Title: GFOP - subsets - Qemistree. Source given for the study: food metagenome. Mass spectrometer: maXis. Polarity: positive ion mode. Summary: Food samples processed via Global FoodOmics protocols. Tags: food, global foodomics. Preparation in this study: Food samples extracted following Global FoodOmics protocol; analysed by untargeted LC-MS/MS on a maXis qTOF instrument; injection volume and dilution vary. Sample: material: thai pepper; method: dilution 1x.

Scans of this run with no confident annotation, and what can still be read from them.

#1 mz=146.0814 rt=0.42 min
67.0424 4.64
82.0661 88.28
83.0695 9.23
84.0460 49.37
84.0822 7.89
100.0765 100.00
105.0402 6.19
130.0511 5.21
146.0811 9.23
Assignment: [M+H]+ of C6H11NO3; best candidate, uncertain: CN1CC(O)CC1C(=O)O. Likely class: Carboxylic acids and derivatives. This scan alone may not settle the call. Estimated probability 0.57.
Structure candidates for C6H11NO3 [M+H]+, most likely first: CN1CC(O)CC1C(=O)O 0.57 | O=C(O)C1CCC(O)CN1 0.06 | (4-hydroxy-1-methylpyrrolidin-2-yl) formate, CN1CC(O)CC1OC=O 0.03 | something else 0.34
Annotated peaks: 82.0661 = C5H8N+ (loss of CH2O2 + H2O) | 100.0765 = C5H10NO+ (loss of CH2O2) | 130.0511 = C5H8NO3+ (loss of CH4) | 146.0811 = C6H12NO3+ precursor

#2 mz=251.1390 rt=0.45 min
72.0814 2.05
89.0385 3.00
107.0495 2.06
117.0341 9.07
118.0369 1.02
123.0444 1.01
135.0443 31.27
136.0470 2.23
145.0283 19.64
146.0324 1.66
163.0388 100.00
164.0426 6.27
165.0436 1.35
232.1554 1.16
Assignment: Likely Caffeoyl putrescin, NCCCCNC(=O)C=Cc1ccc(O)c(O)c1 (C13H18N2O3, [M+H]+). Estimated probability 0.88.
Structure candidates for C13H18N2O3 [M+H]+, most likely first: Caffeoyl putrescin, NCCCCNC(=O)C=Cc1ccc(O)c(O)c1 0.88 | something else 0.12
Annotated peaks: 117.0341 = C8H5O+ | 135.0443 = C8H7O2+ | 163.0388 = C9H7O3+ caffeoyl acylium

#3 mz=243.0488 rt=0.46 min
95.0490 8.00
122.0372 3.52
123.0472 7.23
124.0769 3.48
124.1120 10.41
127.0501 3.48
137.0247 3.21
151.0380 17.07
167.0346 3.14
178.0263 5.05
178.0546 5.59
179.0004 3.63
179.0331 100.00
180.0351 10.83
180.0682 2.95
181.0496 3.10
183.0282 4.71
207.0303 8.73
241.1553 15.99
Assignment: Tentative composition C9H8N4NaO3+. Another ion of the same compound would help confirm this. Estimated probability 0.80.
Annotated peaks: 95.0490 = C6H7O+ | 151.0380 = C6H5N3O2+• | 183.0282 = C7H4N4NaO+ (loss of C2H4O2)

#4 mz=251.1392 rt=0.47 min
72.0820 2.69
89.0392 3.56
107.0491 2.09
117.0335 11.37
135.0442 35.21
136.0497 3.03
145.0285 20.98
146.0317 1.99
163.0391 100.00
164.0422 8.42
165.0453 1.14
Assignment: Likely Caffeoyl putrescin, NCCCCNC(=O)C=Cc1ccc(O)c(O)c1 (C13H18N2O3, [M+H]+). Likely class: Cinnamic acids and derivatives. Estimated probability 0.88.
Structure candidates for C13H18N2O3 [M+H]+, most likely first: Caffeoyl putrescin, NCCCCNC(=O)C=Cc1ccc(O)c(O)c1 0.88 | something else 0.12
Annotated peaks: 117.0335 = C8H5O+ | 135.0442 = C8H7O2+ | 163.0391 = C9H7O3+ caffeoyl acylium

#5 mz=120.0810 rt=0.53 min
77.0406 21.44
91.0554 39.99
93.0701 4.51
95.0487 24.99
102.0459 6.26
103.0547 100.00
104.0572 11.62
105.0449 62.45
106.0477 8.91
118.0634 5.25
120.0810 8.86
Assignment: The ion is C8H10N+. This scan alone may not settle the call. Estimated probability 0.98.
Annotated peaks: 91.0554 = C7H7+ (loss of CH3N) | 93.0701 = C7H9+ (loss of HCN) | 103.0547 = C8H7+ (loss of NH3) | 120.0810 = C8H10N+ precursor

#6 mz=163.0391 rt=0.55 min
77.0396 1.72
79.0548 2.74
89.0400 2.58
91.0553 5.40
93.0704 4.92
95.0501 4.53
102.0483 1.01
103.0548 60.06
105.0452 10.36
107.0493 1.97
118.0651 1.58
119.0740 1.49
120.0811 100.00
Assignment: By mass alone: 105.0452 C6H5N2+, 103.0548 C8H7+. Formula: undetermined. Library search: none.

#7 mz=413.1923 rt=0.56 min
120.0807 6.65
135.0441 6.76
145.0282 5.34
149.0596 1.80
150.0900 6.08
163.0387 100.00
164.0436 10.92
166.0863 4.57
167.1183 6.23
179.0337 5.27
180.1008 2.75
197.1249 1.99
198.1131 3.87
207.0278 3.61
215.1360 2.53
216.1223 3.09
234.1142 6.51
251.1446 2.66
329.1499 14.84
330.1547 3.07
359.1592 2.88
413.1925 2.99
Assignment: Ion C19H29N2O8+, likely [M+H]+ of C19H28N2O8; structure open. Estimated probability 0.75.
Structure candidates for C19H28N2O8 [M+H]+, most likely first: O=C(C=Cc1ccc(O)c(O)c1)NCCCCNCC(=O)C(O)C(O)C(O)CO (in silico) 0.15 | something else 0.85
Annotated peaks: 120.0807 = C8H10N+ | 135.0441 = C8H7O2+ | 145.0282 = C9H5O2+ | 163.0387 = C9H7O3+ | 166.0863 = C9H12NO2+ | 167.1183 = C9H15N2O+ | 179.0337 = C9H7O4+ | 329.1499 = C18H21N2O4+ (loss of CH8O4) | 413.1925 = C19H29N2O8+ precursor

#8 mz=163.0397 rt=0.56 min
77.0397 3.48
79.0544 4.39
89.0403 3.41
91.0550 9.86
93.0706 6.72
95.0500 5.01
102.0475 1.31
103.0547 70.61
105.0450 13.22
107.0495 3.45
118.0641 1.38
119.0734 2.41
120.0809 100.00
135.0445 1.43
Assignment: By mass alone: 105.0450 C6H5N2+, 103.0547 C8H7+, 91.0550 C7H7+. Formula: undetermined. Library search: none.

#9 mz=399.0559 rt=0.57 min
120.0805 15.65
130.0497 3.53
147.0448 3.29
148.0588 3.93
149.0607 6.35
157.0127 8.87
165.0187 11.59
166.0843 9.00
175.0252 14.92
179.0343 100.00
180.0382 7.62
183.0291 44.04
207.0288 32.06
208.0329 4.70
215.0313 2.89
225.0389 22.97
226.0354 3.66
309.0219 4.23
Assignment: By mass alone: 120.0805 C8H10N+. Often a marker: 120.0805 (phenylalanine immonium); isomers are possible. Candidate ion formulas, none certain: C10H16N4O11P+ 0.15. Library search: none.

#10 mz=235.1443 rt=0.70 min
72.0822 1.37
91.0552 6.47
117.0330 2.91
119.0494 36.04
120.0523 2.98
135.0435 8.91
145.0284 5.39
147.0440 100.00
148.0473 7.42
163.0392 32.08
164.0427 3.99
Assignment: Tentative composition C13H19N2O2+. Another ion of the same compound would help confirm this. Estimated probability 0.87.
Annotated peaks: 91.0552 = C7H7+ | 119.0494 = C8H7O+ | 135.0435 = C8H7O2+ | 147.0440 = C9H7O2+ (loss of C4H12N2)

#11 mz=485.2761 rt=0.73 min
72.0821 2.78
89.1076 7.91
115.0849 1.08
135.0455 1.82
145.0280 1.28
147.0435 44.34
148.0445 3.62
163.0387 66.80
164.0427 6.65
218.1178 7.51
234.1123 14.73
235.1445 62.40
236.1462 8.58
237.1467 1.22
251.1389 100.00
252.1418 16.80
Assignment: Ion C26H37N4O5+, likely [M+NH4]+ of C26H33N3O5; structure open. Estimated probability 0.70.
Annotated peaks: 89.1076 = C4H13N2+ | 147.0435 = C9H7O2+ | 163.0387 = C9H7O3+ | 218.1178 = C13H16NO2+ | 234.1123 = C13H16NO3+ | 235.1445 = C13H19N2O2+ | 251.1389 = C13H19N2O3+

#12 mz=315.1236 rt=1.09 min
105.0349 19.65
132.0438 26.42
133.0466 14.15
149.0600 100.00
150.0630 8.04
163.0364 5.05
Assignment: Likely Diethylene glycol dibenzoate, O=C(OCCOCCOC(=O)c1ccccc1)c1ccccc1 (C18H18O5, [M+H]+). This scan alone may not settle the call. Estimated probability 0.87.
Structure candidates for C18H18O5 [M+H]+, most likely first: Diethylene glycol dibenzoate, O=C(OCCOCCOC(=O)c1ccccc1)c1ccccc1 0.87 | something else 0.13
Annotated peaks: 149.0600 = C9H9O2+

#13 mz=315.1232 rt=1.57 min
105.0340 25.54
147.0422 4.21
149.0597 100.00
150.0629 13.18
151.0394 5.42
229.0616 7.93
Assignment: Likely Diethylene glycol dibenzoate, O=C(OCCOCCOC(=O)c1ccccc1)c1ccccc1 or a close isomer (C18H18O5, [M+H]+). Estimated probability 0.89.
Structure candidates for C18H18O5 [M+H]+, most likely first: Diethylene glycol dibenzoate, O=C(OCCOCCOC(=O)c1ccccc1)c1ccccc1 0.42 | something else 0.58
Annotated peaks: 105.0340 = C7H5O+ | 149.0597 = C9H9O2+ | 151.0394 = C8H7O3+

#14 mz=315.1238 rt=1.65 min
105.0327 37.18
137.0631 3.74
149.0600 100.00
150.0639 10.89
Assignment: Likely Diethylene glycol dibenzoate, O=C(OCCOCCOC(=O)c1ccccc1)c1ccccc1 (C18H18O5, [M+H]+). This scan alone may not settle the call. Estimated probability 0.75.
Structure candidates for C18H18O5 [M+H]+, most likely first: Diethylene glycol dibenzoate, O=C(OCCOCCOC(=O)c1ccccc1)c1ccccc1 0.75 | something else 0.25
Annotated peaks: 105.0327 = C7H5O+ benzoyl | 149.0600 = C9H9O2+

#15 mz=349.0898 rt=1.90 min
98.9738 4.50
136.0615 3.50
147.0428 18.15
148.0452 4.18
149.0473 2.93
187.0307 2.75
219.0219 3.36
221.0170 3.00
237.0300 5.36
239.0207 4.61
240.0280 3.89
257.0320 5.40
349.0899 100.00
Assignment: The ion is C15H18NaO8+. This scan alone may not settle the call.

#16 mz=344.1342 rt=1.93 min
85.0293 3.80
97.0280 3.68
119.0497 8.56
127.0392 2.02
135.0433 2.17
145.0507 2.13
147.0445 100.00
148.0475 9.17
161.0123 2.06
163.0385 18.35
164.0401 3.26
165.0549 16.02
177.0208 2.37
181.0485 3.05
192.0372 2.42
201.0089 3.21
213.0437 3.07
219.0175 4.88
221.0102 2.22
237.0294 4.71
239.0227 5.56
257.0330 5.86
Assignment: [M+NH4]+ of C15H18O8; a weak lead is Coumaroyl Hexoside, O=C(C=Cc1ccc(O)cc1)OC1OC(CO)C(O)C(O)C1O or something close to it. Estimated probability 0.55.
Structure candidates for C15H18O8 [M+NH4]+, most likely first: Coumaroyl Hexoside, O=C(C=Cc1ccc(O)cc1)OC1OC(CO)C(O)C(O)C1O 0.55 | O=C(C=Cc1ccccc1O)OC1OC(CO)C(O)C(O)C1O 0.05 | O=C(C=Cc1ccc(O)cc1)OCC1OC(O)C(O)C(O)C1O 0.04 | O=C(O)C=Cc1ccc(OC2OC(CO)C(O)C(O)C2O)cc1 0.04 | something else 0.32
Annotated peaks: 119.0497 = C8H7O+ | 147.0445 = C9H7O2+ | 163.0385 = C9H7O3+ | 165.0549 = C9H9O3+

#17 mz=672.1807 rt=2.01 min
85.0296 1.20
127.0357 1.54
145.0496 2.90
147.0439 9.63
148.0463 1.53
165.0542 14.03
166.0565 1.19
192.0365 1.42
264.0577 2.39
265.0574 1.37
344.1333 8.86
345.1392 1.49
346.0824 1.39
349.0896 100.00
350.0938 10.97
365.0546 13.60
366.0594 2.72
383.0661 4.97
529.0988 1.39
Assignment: Candidate ion formulas, none certain: C32H31N3NaO12+ 0.13. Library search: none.

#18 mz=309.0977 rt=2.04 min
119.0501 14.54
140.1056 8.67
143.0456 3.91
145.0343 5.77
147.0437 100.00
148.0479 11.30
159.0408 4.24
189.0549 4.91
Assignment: [M+H-H2O]+ of C15H18O8; a weak lead is O=C(C=Cc1ccc(O)cc1)OC1C(O)OC(CO)C(O)C1O or something close to it. Likely class: Cinnamic acids and derivatives. Estimated probability 0.51.
Annotated peaks: 119.0501 = C8H7O+ | 147.0437 = C9H7O2+ | 189.0549 = C11H9O3+

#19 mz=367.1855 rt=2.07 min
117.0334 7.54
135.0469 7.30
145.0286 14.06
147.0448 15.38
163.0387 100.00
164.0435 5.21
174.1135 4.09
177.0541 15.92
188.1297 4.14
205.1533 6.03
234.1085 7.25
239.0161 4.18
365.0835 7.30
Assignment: Candidate ion formulas, none certain: C18H27N2O6+ 0.10. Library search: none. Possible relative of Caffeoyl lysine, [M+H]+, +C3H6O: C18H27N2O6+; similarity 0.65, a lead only.

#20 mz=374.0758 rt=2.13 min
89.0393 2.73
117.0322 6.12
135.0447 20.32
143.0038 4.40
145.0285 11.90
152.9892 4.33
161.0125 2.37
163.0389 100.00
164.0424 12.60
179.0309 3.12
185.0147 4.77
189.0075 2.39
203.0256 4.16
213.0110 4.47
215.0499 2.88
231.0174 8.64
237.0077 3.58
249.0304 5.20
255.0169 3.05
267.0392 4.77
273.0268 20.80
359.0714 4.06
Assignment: Candidate ion formulas, none certain: C13H17N3O8P+ 0.21. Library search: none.

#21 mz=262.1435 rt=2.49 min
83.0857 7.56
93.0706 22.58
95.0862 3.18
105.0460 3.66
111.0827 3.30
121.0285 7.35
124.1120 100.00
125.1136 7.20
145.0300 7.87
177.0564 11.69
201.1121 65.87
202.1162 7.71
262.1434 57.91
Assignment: By mass alone: 124.1120 C8H14N+, 93.0706 C7H9+, 83.0857 C6H11+. Formula: undetermined. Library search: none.

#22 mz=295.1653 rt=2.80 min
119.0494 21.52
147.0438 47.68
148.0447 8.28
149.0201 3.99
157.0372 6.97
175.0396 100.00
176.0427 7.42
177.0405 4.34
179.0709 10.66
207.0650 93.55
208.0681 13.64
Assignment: The ion is C15H23N2O4+. Estimated probability 0.99.
Annotated peaks: 119.0494 = C8H7O+ | 147.0438 = C9H7O2+ | 179.0709 = C10H11O3+ | 207.0650 = C11H11O4+ (loss of C4H12N2)
